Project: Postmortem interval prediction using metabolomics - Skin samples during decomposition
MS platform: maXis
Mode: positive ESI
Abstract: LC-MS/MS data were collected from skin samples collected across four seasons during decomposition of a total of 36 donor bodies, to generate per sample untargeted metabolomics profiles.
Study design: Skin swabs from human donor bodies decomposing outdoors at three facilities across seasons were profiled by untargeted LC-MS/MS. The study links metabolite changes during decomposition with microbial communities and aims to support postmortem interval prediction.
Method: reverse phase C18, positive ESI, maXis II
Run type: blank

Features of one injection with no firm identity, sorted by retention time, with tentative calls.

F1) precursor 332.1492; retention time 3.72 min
105.0337	10	C7H5O+
149.0590	100	C9H9O2+ loss of C9H13NO3
150.0250	4
150.0611	10
241.0419	4
254.9108	5
315.1200	11	C18H19O5+ loss of NH3
327.8868	5
What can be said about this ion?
Ion formula C18H22NO5+; adduct and structure open. This scan alone may not settle the call.
Ranked candidates for C18H18O5 [M+NH4]+: Diethylene glycol dibenzoate, O=C(OCCOCCOC(=O)c1ccccc1)c1ccccc1: 30%; not listed: 70%

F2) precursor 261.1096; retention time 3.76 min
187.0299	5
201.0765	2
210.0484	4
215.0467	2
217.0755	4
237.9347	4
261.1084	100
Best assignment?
Ion formula probably C13H18NaO4+. Another ion of the same compound would help confirm this.

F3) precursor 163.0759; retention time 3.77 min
105.0340	46	C7H5O+ loss of C3H6O
106.0381	17
163.0764	100	precursor
Annotation?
[M+H]+ of C10H10O2; best candidate, uncertain: Benzoylacetone, CC(=O)CC(=O)c1ccccc1.
Ranked candidates for C10H10O2 [M+H]+: Benzoylacetone, CC(=O)CC(=O)c1ccccc1: 50%; Allyl benzoate, C=CCOC(=O)c1ccccc1: 14%; not listed: 36%

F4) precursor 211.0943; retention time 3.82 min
95.0892	7
105.0344	30	C7H5O+ benzoyl
123.0433	6	C7H7O2+ (piece *OC(=O)c1ccccc1)
148.9982	6
149.0318	11
149.0612	100	C9H9O2+ (piece *CCOC(=O)c1ccccc1)
150.0689	5
152.0726	4
162.0144	5
189.0137	5
195.1254	5
205.0165	6
211.0932	18
Identity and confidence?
[M+H]+ of C11H14O4, probably 2-(2-Hydroxyethoxy)ethyl benzoate, O=C(OCCOCCO)c1ccccc1. Class: Benzene and substituted derivatives. This scan alone may not settle the call.
Ranked candidates for C11H14O4 [M+H]+: 2-(2-Hydroxyethoxy)ethyl benzoate, O=C(OCCOCCO)c1ccccc1: 77%; not listed: 23%

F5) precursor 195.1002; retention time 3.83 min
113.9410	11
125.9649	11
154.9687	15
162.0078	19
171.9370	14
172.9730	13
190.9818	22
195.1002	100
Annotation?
Ion formula probably C11H15O3+. This scan alone may not settle the call.

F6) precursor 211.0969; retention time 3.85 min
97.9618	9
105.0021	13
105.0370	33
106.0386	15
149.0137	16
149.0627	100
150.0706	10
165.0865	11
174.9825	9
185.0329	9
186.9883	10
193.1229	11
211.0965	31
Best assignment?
Ion formula C11H15O4+; adduct and structure open. This scan alone may not settle the call. Some main peaks are unassigned, so the spectrum may be mixed.

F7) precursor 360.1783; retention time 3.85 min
105.0324	15	C7H5O+
163.0755	100	C10H11O2+ loss of C10H15NO3
164.0788	12
165.0809	8
221.0322	6
236.0972	9
263.1770	4
268.0450	9
335.1220	8
338.1267	8
339.2119	8
344.1541	8
Best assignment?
Tentatively Di(propylene glycol) dibenzoate, CC(COCC(C)OC(=O)c1ccccc1)OC(=O)c1ccccc1 or a related isomer (C20H22O5, [M+NH4]+). This scan alone may not settle the call.
Ranked candidates for C20H22O5 [M+NH4]+: Di(propylene glycol) dibenzoate, CC(COCC(C)OC(=O)c1ccccc1)OC(=O)c1ccccc1: 26%; 2-(2-benzoyloxypropoxy)propyl benzoate, CC(COC(=O)c1ccccc1)OCC(C)OC(=O)c1ccccc1: 9%; 2-(1-benzoyloxypropan-2-yloxy)propyl benzoate, CC(COC(=O)c1ccccc1)OC(C)COC(=O)c1ccccc1: 8%; 3-(3-benzoyloxypropoxy)propyl benzoate, O=C(OCCCOCCCOC(=O)c1ccccc1)c1ccccc1: 6%; not listed: 51%

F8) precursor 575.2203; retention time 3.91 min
233.0839	12
261.1094	26
262.1137	6
269.0609	6
290.0880	4
301.2132	5
337.0722	16
337.1072	64
338.0114	8
338.0506	5
338.0769	4
357.0034	7
365.0769	12
365.1348	100
366.1253	11
367.1425	5	C18H23O8+
396.8774	9
486.1332	6
What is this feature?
C31H36NaO9+; most likely C31H36O9 as [M+Na]+. No structure assigned.

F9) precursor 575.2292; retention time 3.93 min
171.8574	13
233.0793	27
234.0678	11
235.0846	11
261.1092	52	C13H18NaO4+
263.0660	17	C15H12NaO3+
263.1161	10
336.9831	16
337.0913	69
338.0890	9
364.9890	16
365.0579	18
365.1404	100	C22H21O5+
366.1171	13
366.1462	30
367.0657	11
367.1428	21	C18H23O8+
407.1581	11	C26H24NaO3+ loss of C5H12O6
What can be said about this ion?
C31H36NaO9+; most likely C31H36O9 as [M+Na]+. No structure assigned. This scan alone may not settle the call.

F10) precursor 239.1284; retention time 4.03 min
83.0679	4
84.9573	12
105.0401	29
117.0883	8
163.0749	100	C10H11O2+ loss of C3H8O2
164.0716	12
215.0611	14
233.0746	7
What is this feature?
C13H19O4+; most likely C13H18O4 as [M+H]+. No structure assigned. Class: Benzene and substituted derivatives. This scan alone may not settle the call.
Ranked candidates for C13H18O4 [M+H]+: 1-(2-hydroxypropoxy)propan-2-yl benzoate, CC(O)COCC(C)OC(=O)c1ccccc1: 30%; 3-(3-hydroxypropoxy)propyl benzoate, O=C(OCCCOCCCO)c1ccccc1: 11%; 2-(2-hydroxypropoxy)propyl benzoate, CC(O)COC(C)COC(=O)c1ccccc1: 5%; 1-(1-hydroxypropan-2-yloxy)propan-2-yl benzoate, CC(CO)OCC(C)OC(=O)c1ccccc1: 5%; 2-(1-hydroxypropan-2-yloxy)propyl benzoate, CC(CO)OC(C)COC(=O)c1ccccc1: 3%; not listed: 46%

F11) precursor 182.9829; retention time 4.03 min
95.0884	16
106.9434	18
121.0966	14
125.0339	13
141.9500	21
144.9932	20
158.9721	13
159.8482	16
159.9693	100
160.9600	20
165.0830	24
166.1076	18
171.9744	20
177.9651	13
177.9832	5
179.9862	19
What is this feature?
Reads as inorganic or metal-containing ion. This scan alone may not settle the call.

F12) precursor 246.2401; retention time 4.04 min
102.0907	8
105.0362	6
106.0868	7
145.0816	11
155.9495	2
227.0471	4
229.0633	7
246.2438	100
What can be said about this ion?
Ion formula probably C14H32NO2+.

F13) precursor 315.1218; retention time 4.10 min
105.0340	12	C7H5O+ benzoyl
149.0063	4
149.0602	100	C9H9O2+ (piece *CCOC(=O)c1ccccc1)
150.0617	18
What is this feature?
[M+H]+ of C18H18O5, probably Diethylene glycol dibenzoate, O=C(OCCOCCOC(=O)c1ccccc1)c1ccccc1. This scan alone may not settle the call.
Ranked candidates for C18H18O5 [M+H]+: Diethylene glycol dibenzoate, O=C(OCCOCCOC(=O)c1ccccc1)c1ccccc1: 86%; not listed: 14%

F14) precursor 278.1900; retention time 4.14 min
84.0847	1
91.0552	7	C7H7+ loss of C13H17N
105.0678	3
117.0678	2
129.0729	1
155.0810	1
156.0895	1
178.0747	1
179.0833	2
191.0826	5
203.0874	1
204.0903	1
205.1019	1	C16H13+ loss of C4H11N
218.0952	1
218.1143	2
233.1309	14	C18H17+ loss of C2H7N
234.1363	2
278.1908	100	precursor
What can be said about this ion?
Ion formula C20H24N+; adduct and structure open. This scan alone may not settle the call.

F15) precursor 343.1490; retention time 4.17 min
105.0322	14	C7H5O+
163.0760	100	C10H11O2+ loss of C10H12O3
164.0800	18
Annotation?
Tentatively Di(propylene glycol) dibenzoate, CC(COCC(C)OC(=O)c1ccccc1)OC(=O)c1ccccc1 or a related isomer (C20H22O5, [M+H]+). This scan alone may not settle the call.
Ranked candidates for C20H22O5 [M+H]+: Di(propylene glycol) dibenzoate, CC(COCC(C)OC(=O)c1ccccc1)OC(=O)c1ccccc1: 38%; 2-(2-benzoyloxypropoxy)propyl benzoate, CC(COC(=O)c1ccccc1)OCC(C)OC(=O)c1ccccc1: 6%; 3-(3-benzoyloxypropoxy)propyl benzoate, O=C(OCCCOCCCOC(=O)c1ccccc1)c1ccccc1: 4%; not listed: 52%

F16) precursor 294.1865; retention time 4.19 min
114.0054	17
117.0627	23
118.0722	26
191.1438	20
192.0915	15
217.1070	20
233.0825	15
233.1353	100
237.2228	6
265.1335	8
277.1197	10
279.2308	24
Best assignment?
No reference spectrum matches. Tentative formulas, best first: C17H28NOS+ (score 0.14, explains 35%).

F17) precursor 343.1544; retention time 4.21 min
91.0432	6
105.0336	25	C7H5O+
163.0742	100	C10H11O2+ loss of C10H12O3
164.0793	12
165.0798	8
303.0340	10
339.2137	5
What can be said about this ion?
[M+H]+ of C20H22O5; best candidate, uncertain: Di(propylene glycol) dibenzoate, CC(COCC(C)OC(=O)c1ccccc1)OC(=O)c1ccccc1. This scan alone may not settle the call.
Ranked candidates for C20H22O5 [M+H]+: Di(propylene glycol) dibenzoate, CC(COCC(C)OC(=O)c1ccccc1)OC(=O)c1ccccc1: 56%; 2-(2-benzoyloxypropoxy)propyl benzoate, CC(COC(=O)c1ccccc1)OCC(C)OC(=O)c1ccccc1: 7%; 3-(3-benzoyloxypropoxy)propyl benzoate, O=C(OCCCOCCCOC(=O)c1ccccc1)c1ccccc1: 5%; not listed: 32%

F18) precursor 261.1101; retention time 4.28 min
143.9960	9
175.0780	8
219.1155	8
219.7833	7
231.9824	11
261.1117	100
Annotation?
Ion formula probably C13H18NaO4+. This scan alone may not settle the call.

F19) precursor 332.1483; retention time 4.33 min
105.0371	16
149.0601	100	C9H9O2+ loss of C9H13NO3
150.0641	15
152.1035	6
178.9782	6
215.0196	5
257.0596	8
295.2149	4
315.1909	8
316.0607	6
What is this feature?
Ion formula C18H22NO5+; adduct and structure open. This scan alone may not settle the call.
Ranked candidates for C18H18O5 [M+NH4]+: Diethylene glycol dibenzoate, O=C(OCCOCCOC(=O)c1ccccc1)c1ccccc1: 30%; not listed: 70%

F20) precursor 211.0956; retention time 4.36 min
97.1021	17	C7H13+ loss of C4H2O4
105.0343	39	C7H5O+ loss of C4H10O3
106.0337	9
115.9772	17
127.1113	11	C8H15O+ loss of C3O3
139.0084	15
149.0584	100	C9H9O2+ loss of C2H6O2
150.0568	11
162.9126	6
168.1392	9
190.0261	13
195.1099	7
Which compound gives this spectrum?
C11H15O4+; most likely C11H14O4 as [M+H]+. No structure assigned.
Ranked candidates for C11H14O4 [M+H]+: 2-(2-Hydroxyethoxy)ethyl benzoate, O=C(OCCOCCO)c1ccccc1: 44%; 2-(methoxymethoxy)ethyl benzoate, COCOCCOC(=O)c1ccccc1: 27%; not listed: 29%

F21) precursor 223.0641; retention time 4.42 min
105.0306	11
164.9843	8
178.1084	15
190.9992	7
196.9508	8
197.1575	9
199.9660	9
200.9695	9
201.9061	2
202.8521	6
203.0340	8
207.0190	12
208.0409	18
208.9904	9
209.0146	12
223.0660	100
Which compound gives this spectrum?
Reads as siloxane background ion. This scan alone may not settle the call.

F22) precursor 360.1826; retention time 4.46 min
131.8954	6
163.0262	15
163.0747	100	C10H11O2+ loss of C10H15NO3
164.0829	11
221.1114	22
225.0002	17
251.1265	20	C14H19O4+ loss of C6H7NO
253.0092	9
294.1133	10	C18H16NO3+ loss of C2H10O2
318.0500	15
339.1991	11
343.1539	16	C20H23O5+ loss of NH3
356.1994	13
357.2203	21
What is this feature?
Tentatively Di(propylene glycol) dibenzoate, CC(COCC(C)OC(=O)c1ccccc1)OC(=O)c1ccccc1 or a related isomer (C20H22O5, [M+NH4]+). This scan alone may not settle the call.
Ranked candidates for C20H22O5 [M+NH4]+: Di(propylene glycol) dibenzoate, CC(COCC(C)OC(=O)c1ccccc1)OC(=O)c1ccccc1: 26%; 2-(2-benzoyloxypropoxy)propyl benzoate, CC(COC(=O)c1ccccc1)OCC(C)OC(=O)c1ccccc1: 9%; 2-(1-benzoyloxypropan-2-yloxy)propyl benzoate, CC(COC(=O)c1ccccc1)OC(C)COC(=O)c1ccccc1: 8%; 3-(3-benzoyloxypropoxy)propyl benzoate, O=C(OCCCOCCCOC(=O)c1ccccc1)c1ccccc1: 6%; not listed: 51%

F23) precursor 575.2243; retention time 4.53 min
204.8917	8
233.0747	8
239.9492	7
243.0979	9	C13H16NaO3+
262.1151	8
267.0507	7
321.1966	9
337.1059	29
338.1119	8
339.1060	12
339.2216	6
357.2068	10
365.1375	100
366.1534	11
367.1292	7	C23H20NaO3+
381.0499	12
405.0217	9	C19H10NaO9+ loss of C12H26
435.0673	7	C21H16NaO9+ loss of C10H20
Which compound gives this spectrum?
C31H36NaO9+; most likely C31H36O9 as [M+Na]+. No structure assigned. This scan alone may not settle the call.

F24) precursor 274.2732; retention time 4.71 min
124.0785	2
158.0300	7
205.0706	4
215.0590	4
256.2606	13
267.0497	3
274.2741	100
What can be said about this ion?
Ion formula C16H36NO2+; adduct and structure open. This scan alone may not settle the call.

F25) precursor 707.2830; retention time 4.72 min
160.9733	7	C4HO7+
244.1011	7
267.0565	6
290.9334	16
337.0948	15	C16H17O8+
338.0248	10
338.0706	7
344.1561	7
349.0425	7
365.1348	100
366.0642	7
366.1331	51
367.1423	14
393.0601	8
407.0549	7
408.0583	7
414.1608	7
567.0207	9
Best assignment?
Ion formula probably C40H44NaO10+. Another ion of the same compound would help confirm this.
